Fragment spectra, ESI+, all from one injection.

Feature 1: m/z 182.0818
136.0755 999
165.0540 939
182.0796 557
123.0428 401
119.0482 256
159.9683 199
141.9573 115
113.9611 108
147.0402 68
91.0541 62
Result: Likely Tyrosine, NC(Cc1ccc(O)cc1)C(=O)O (C9H11NO3, [M+H]+). Class: Carboxylic acids and derivatives. This scan alone may not settle the call. Eluted at 0.6 min.
Fragment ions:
- 91.0541 = C7H7+ benzyl/tropylium
- 119.0482 = C8H7O+
- 123.0428 = C7H7O2+
- 136.0755 = C8H10NO+ tyrosine immonium
- 165.0540 = C9H9O3+
- 182.0796 = C9H12NO3+ (precursor)
Chance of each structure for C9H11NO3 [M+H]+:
- Tyrosine, NC(Cc1ccc(O)cc1)C(=O)O 0.89
- other 0.11

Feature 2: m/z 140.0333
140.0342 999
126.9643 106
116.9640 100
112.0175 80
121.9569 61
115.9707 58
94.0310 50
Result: Ion formula probably C6H6NO3+. This scan alone may not settle the call. Eluted at 0.7 min.

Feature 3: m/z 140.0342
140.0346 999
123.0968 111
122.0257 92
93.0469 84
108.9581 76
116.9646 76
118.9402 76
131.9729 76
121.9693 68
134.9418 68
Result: Ion formula probably C6H6NO3+. Eluted at 0.7 min.

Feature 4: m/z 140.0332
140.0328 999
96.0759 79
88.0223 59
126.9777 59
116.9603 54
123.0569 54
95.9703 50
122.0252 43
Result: Ion formula probably C6H6NO3+. This scan alone may not settle the call. Eluted at 0.8 min.

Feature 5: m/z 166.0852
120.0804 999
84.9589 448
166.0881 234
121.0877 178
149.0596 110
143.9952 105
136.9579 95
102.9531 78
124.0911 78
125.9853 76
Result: Likely Phenylalanine, NC(Cc1ccccc1)C(=O)O (C9H11NO2, [M+H]+). Class: Carboxylic acids and derivatives. Eluted at 0.9 min.
Fragment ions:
- 120.0804 = C8H10N+ phenylalanine immonium
- 121.0877 = C8H11N+•
- 149.0596 = C9H9O2+
Chance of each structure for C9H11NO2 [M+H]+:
- Phenylalanine, NC(Cc1ccccc1)C(=O)O 0.88
- other 0.12

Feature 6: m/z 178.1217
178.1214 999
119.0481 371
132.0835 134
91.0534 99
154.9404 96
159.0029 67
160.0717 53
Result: The ion is C11H16NO+. This scan alone may not settle the call. Eluted at 1.8 min.
Fragment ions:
- 91.0534 = C7H7+
- 119.0481 = C8H7O+
- 178.1214 = C11H16NO+ (precursor)
Chance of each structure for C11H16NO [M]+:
- (2-formylphenyl)methyl-trimethylazanium, C[N+](C)(C)Cc1ccccc1C=O 0.20
- [(E)-2-(4-hydroxyphenyl)ethenyl]-trimethylazanium, C[N+](C)(C)C=Cc1ccc(O)cc1 0.05
- trimethyl(phenacyl)azanium, C[N+](C)(C)CC(=O)c1ccccc1 0.04
- trimethyl-(4-methylbenzoyl)azanium, Cc1ccc(C(=O)[N+](C)(C)C)cc1 0.03
- other 0.68

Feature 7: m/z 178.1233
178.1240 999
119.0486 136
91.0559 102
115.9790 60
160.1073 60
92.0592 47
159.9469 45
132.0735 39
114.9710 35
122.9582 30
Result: Neutral losses: C3H9N to 119.0486. Eluted at 1.9 min.

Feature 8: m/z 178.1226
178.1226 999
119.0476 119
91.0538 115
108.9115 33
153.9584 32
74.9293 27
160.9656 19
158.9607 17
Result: The ion is C11H16NO+. Eluted at 2.0 min.

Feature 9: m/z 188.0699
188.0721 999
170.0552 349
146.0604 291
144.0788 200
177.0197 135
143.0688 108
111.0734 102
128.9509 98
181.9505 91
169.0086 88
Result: Neutral losses: CO2 to 144.0788. Eluted at 2.1 min.

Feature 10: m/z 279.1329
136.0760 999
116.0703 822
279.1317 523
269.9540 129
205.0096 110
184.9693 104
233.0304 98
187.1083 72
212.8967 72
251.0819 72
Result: Likely tyrosyl-proline, NC(Cc1ccc(O)cc1)C(=O)N1CCCC1C(=O)O or a close isomer (C14H18N2O4, [M+H]+). Class: Carboxylic acids and derivatives. Eluted at 2.1 min.
Fragment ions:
- 116.0703 = C5H10NO2+
- 136.0760 = C8H10NO+
- 279.1317 = C14H19N2O4+ (precursor)
Chance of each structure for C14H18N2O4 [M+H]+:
- tyrosyl-proline, NC(Cc1ccc(O)cc1)C(=O)N1CCCC1C(=O)O 0.46
- NC(Cc1cccc(O)c1)C(=O)N1CCCC1C(=O)O (in silico) 0.03
- other 0.51

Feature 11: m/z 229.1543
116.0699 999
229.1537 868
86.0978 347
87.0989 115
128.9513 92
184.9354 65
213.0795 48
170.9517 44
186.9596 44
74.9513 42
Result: C11H21N2O3+; most likely C11H20N2O3 as [M+H]+. No structure assigned. This scan alone may not settle the call. Eluted at 2.2 min.
Fragment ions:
- 116.0699 = C5H10NO2+
- 229.1537 = C11H21N2O3+ (precursor)
Chance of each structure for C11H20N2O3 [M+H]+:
- H-Ile-Pro-OH, CCC(C)C(N)C(=O)N1CCCC1C(=O)O 0.09
- Leucylproline, CC(C)CC(N)C(=O)N1CCCC1C(=O)O 0.07
- other 0.84

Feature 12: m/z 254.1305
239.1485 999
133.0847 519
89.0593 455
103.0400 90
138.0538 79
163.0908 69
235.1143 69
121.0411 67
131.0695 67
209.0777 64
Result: Unknown. Eluted at 2.2 min.

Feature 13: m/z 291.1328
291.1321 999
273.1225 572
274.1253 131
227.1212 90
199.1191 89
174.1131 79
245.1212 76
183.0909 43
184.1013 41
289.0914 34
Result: C15H19N2O4+; most likely C15H18N2O4 as [M+H]+. No structure assigned. This scan alone may not settle the call. Eluted at 2.4 min.
Fragment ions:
- 183.0909 = C12H11N2+
- 273.1225 = C15H17N2O3+
- 291.1321 = C15H19N2O4+ (precursor)

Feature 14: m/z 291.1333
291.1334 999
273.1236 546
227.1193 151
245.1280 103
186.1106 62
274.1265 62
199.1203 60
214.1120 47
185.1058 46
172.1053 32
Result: C15H19N2O4+; most likely C15H18N2O4 as [M+H]+. No structure assigned. This scan alone may not settle the call. Eluted at 2.4 min.
Fragment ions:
- 245.1280 = C14H17N2O2+
- 273.1236 = C15H17N2O3+
- 291.1334 = C15H19N2O4+ (precursor)

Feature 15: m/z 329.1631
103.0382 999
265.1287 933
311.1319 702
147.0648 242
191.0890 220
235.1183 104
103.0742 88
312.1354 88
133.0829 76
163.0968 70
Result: Fragments with one fitting formula: 103.0382 C4H7O3+. Eluted at 2.4 min.

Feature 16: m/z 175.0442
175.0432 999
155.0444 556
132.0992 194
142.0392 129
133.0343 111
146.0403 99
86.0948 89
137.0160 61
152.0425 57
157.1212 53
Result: Neutral losses: C2H2O to 133.0343. Eluted at 2.4 min.

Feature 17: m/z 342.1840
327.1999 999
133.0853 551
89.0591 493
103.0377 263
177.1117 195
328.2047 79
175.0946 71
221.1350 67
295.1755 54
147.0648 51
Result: Reads as magnesium adduct ion (MgC18H28N3S+). Eluted at 2.5 min.

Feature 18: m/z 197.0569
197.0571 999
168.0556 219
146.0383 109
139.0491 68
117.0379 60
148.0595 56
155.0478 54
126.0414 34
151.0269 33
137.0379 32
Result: Ion formula probably C11H10NaO2+. This ion alone may not settle the call. Eluted at 2.6 min.

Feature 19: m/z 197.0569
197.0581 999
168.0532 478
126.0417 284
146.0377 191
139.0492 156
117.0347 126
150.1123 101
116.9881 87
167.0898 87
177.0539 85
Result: No confident match or formula. Eluted at 2.6 min.

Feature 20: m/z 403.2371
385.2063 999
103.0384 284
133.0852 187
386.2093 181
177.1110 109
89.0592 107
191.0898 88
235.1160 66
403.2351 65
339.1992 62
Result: Reads as magnesium adduct ion (MgC14H36N4O6Na+). Eluted at 2.7 min.

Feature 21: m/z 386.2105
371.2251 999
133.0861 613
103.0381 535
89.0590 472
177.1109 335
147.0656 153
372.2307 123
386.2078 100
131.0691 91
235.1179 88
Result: Reads as magnesium adduct ion (MgC13H34N2O9+). This scan alone may not settle the call. Eluted at 2.7 min.

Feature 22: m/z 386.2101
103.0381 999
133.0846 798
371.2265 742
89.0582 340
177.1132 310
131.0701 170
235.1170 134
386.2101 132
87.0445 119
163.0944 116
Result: Reads as magnesium adduct ion (MgC13H34N2O9+). Eluted at 2.7 min.

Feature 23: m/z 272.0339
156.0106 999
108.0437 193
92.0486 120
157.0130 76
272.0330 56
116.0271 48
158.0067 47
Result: [M+H]+ of C9H10N4O2S2; best candidate, uncertain: sulfamethizole, Cc1nnc(NS(=O)(=O)c2ccc(N)cc2)s1. What was isolated is the M+1 isotope of that ion. Eluted at 2.7 min.

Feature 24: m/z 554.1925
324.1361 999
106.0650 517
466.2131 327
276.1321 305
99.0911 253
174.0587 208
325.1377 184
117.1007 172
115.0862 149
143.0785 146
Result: C23H32N5O9S+; most likely C23H31N5O9S as [M+H]+. No structure assigned. Class: Carboxylic acids and derivatives. Eluted at 2.7 min.
Fragment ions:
- 99.0911 = C5H11N2+
- 106.0650 = C7H8N+
- 115.0862 = C5H11N2O+
- 174.0587 = C7H12NO2S+
- 276.1321 = C14H18N3O3+
- 324.1361 = C15H22N3O3S+
Chance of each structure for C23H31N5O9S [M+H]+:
- CCN(CCNC(=O)NC(C(=O)NC(C(=O)O)C1NC(C(=O)O)C(C)(C)S1)c1ccccc1)C(=O)C(=O)O 0.28
- other 0.72

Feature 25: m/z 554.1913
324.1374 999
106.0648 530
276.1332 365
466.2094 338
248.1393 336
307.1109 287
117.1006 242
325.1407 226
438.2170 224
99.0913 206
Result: C23H32N5O9S+; most likely C23H31N5O9S as [M+H]+. No structure assigned. Eluted at 2.8 min.
Fragment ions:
- 99.0913 = C5H11N2+
- 106.0648 = C7H8N+
- 248.1393 = C13H18N3O2+
- 276.1332 = C14H18N3O3+
- 307.1109 = C15H19N2O3S+
- 324.1374 = C15H22N3O3S+
- 438.2170 = C20H32N5O4S+
- 466.2094 = C21H32N5O5S+
Chance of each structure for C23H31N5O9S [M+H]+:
- CCN(CCNC(=O)NC(C(=O)NC(C(=O)O)C1NC(C(=O)O)C(C)(C)S1)c1ccccc1)C(=O)C(=O)O 0.28
- other 0.72

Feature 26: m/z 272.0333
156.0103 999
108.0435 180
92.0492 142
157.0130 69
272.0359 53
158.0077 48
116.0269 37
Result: Candidate ion formulas, none certain: C9H10N3O5S+ 0.89. The first would be C9H9N3O5S as [M+H]+. Assuming C9H10N3O5S+: main product ions: 158.0077 C5H4NO5+, 156.0103 C6H6NO2S+, 108.0435 C6H6NO+, 92.0492 C6H6N+. Eluted at 2.8 min.

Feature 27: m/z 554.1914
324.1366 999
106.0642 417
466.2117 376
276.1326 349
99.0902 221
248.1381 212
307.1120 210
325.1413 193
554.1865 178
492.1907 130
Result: C23H32N5O9S+; most likely C23H31N5O9S as [M+H]+. No structure assigned. Class: Carboxylic acids and derivatives. Eluted at 2.8 min.
Fragment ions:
- 106.0642 = C7H8N+
- 248.1381 = C13H18N3O2+
- 276.1326 = C14H18N3O3+
- 307.1120 = C11H19N2O8+
- 324.1366 = C15H22N3O3S+
- 466.2117 = C21H32N5O5S+
- 492.1907 = C22H30N5O6S+
- 554.1865 = C23H32N5O9S+ (precursor)
Chance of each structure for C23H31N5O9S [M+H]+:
- CCN(CCNC(=O)NC(C(=O)NC(C(=O)O)C1NC(C(=O)O)C(C)(C)S1)c1ccccc1)C(=O)C(=O)O 0.28
- other 0.72

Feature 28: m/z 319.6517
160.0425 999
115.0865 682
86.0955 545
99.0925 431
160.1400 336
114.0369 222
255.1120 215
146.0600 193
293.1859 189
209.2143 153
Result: Fragments with one fitting formula: 115.0865 C5H11N2O+, 86.0955 C5H12N+. Commonly read as 86.0955 (leucine or isoleucine immonium), though other structures fit. Eluted at 2.8 min.

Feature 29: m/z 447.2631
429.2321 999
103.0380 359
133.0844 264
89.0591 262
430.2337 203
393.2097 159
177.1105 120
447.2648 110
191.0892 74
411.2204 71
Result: Fragments with one fitting formula: 103.0380 C4H7O3+, 89.0591 C4H9O2+. Commonly read as 89.0591 (polyethylene glycol unit), though other structures fit. Eluted at 2.8 min.

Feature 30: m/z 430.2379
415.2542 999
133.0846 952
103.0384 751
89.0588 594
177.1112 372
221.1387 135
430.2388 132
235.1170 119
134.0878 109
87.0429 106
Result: Fragments with one fitting formula: 103.0384 C4H7O3+, 89.0588 C4H9O2+. Commonly read as 89.0588 (polyethylene glycol unit), though other structures fit. Eluted at 2.8 min.

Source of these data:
Organism: Homo sapiens
MS platform: maXis impact HD
Study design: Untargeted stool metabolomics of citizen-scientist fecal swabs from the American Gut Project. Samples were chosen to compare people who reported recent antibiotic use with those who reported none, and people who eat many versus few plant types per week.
Material: stool (fecal swab)
Extract: 90% ethanol-water
Method: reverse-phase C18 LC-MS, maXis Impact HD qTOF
Data set: American Gut Phase 1 - Metabolomics
